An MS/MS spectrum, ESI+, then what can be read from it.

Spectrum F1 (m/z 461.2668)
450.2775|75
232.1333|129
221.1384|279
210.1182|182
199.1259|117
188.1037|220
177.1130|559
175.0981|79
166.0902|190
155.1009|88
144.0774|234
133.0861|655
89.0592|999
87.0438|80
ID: By mass alone: 89.0592 C4H9O2+, 87.0438 C4H7O2+. No confident formula. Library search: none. RT = 3.4 min

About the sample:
Organism: Homo sapiens
Mass spectrometer: maXis
Study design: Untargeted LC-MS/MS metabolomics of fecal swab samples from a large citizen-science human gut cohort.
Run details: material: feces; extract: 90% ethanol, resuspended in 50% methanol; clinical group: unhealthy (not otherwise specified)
Data set: AmericanGut3K dataset
